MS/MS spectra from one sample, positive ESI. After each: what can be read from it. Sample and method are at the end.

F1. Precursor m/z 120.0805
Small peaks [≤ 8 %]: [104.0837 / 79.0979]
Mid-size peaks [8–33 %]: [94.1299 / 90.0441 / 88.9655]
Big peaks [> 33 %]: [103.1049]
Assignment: Ion formula probably C8H10N+. A better scan would help confirm this. Much of the strong signal is not assigned to this ion. RT = 8.2 min

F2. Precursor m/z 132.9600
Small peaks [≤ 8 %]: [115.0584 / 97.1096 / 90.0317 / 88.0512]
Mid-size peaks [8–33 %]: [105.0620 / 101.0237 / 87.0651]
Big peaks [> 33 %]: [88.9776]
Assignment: Reads as inorganic or metal-containing ion. A better scan would help confirm this. Confidence 0.78. RT = 8.2 min

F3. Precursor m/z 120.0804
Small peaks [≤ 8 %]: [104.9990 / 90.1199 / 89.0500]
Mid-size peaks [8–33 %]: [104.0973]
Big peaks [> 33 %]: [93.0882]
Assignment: Ion formula probably C8H10N+. A better scan would help confirm this. Much of the strong signal is not assigned to this ion. RT = 8.2 min

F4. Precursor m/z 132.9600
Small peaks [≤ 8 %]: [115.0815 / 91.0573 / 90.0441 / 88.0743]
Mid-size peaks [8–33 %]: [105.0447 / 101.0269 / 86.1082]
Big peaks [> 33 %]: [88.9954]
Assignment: Reads as inorganic or metal-containing ion. A better scan would help confirm this. Confidence 0.78. RT = 8.2 min

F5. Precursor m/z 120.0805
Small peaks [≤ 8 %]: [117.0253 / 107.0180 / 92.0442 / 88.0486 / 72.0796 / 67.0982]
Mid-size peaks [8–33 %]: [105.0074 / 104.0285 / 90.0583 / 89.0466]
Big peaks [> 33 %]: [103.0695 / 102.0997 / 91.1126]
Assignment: Ion formula probably C8H10N+. A better scan would help confirm this. Much of the strong signal is not assigned to this ion. RT = 8.2 min

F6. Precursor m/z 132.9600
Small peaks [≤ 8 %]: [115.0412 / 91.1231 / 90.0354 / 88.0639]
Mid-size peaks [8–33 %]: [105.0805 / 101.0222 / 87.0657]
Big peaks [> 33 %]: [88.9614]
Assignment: Reads as inorganic or metal-containing ion. A better scan would help confirm this. Confidence 0.78. RT = 8.2 min

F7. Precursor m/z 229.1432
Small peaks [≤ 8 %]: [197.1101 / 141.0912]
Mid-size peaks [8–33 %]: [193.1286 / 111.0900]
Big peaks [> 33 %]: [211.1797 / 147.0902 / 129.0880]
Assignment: Ion formula probably C12H21O4+. A better scan would help confirm this. Much of the strong signal is not assigned to this ion. RT = 8.2 min

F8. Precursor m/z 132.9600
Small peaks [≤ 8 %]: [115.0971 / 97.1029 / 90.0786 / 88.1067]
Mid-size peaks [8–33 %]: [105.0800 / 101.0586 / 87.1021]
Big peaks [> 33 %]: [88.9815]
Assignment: Reads as inorganic or metal-containing ion. A better scan would help confirm this. Confidence 0.78. RT = 8.2 min

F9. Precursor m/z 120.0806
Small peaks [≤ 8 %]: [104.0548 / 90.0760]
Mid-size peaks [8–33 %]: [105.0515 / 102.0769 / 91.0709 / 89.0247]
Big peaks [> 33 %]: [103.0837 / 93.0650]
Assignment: Ion formula probably C8H10N+. A better scan would help confirm this. Much of the strong signal is not assigned to this ion. RT = 8.2 min

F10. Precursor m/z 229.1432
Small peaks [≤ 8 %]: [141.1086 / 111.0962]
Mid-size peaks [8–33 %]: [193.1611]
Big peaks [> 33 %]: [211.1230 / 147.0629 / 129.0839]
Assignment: Ion formula probably C12H21O4+. A better scan would help confirm this. Much of the strong signal is not assigned to this ion. RT = 8.2 min

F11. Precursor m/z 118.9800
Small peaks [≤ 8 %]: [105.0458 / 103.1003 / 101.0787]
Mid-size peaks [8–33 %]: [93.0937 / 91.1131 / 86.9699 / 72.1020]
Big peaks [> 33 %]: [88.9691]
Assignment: Reads as inorganic or metal-containing ion. A better scan would help confirm this. Confidence 0.78. RT = 8.2 min

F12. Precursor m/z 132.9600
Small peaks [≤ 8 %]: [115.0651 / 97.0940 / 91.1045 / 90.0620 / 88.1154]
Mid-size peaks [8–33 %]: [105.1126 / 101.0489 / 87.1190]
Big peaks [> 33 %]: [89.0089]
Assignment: Reads as inorganic or metal-containing ion. A better scan would help confirm this. Confidence 0.78. RT = 8.2 min

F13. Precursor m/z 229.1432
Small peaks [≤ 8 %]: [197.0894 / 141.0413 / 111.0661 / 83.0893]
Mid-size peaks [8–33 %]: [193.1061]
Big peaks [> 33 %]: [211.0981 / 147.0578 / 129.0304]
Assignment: Ion formula C12H21O4+; adduct and structure open. A better scan would help confirm this. Much of the strong signal is not assigned to this ion. RT = 8.2 min

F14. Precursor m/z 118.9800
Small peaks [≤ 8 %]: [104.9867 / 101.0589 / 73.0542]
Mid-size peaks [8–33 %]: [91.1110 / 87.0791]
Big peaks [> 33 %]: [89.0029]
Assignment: Reads as inorganic or metal-containing ion. A better scan would help confirm this. Confidence 0.78. RT = 8.2 min

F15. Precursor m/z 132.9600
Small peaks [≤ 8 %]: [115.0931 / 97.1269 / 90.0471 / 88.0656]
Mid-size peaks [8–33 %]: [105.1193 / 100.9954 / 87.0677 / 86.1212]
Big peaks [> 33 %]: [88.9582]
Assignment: Reads as inorganic or metal-containing ion. A better scan would help confirm this. Confidence 0.78. RT = 8.2 min

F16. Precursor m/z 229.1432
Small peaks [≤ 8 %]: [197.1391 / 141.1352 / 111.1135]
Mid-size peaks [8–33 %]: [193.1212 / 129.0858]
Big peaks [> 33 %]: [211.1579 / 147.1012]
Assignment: Ion formula probably C12H21O4+. A better scan would help confirm this. Much of the strong signal is not assigned to this ion. RT = 8.2 min

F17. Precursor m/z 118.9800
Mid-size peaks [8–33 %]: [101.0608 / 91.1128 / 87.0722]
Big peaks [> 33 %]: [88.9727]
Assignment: Reads as inorganic or metal-containing ion. A better scan would help confirm this. Confidence 0.78. RT = 8.2 min

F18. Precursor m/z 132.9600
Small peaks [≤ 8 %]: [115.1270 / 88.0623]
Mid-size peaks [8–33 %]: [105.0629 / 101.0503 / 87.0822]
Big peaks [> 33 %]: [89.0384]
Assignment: Reads as inorganic or metal-containing ion. A better scan would help confirm this. Confidence 0.78. RT = 8.3 min

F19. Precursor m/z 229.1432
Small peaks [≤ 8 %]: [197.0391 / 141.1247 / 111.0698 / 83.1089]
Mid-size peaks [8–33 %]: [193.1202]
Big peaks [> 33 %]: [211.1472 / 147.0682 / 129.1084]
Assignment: Ion formula C12H21O4+; adduct and structure open. A better scan would help confirm this. Much of the strong signal is not assigned to this ion. RT = 8.3 min

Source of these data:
Organism: Homo sapiens
MS platform: LTQ Orbitrap Velos (Thermo Scientific)
Material: maternal plasma
Study: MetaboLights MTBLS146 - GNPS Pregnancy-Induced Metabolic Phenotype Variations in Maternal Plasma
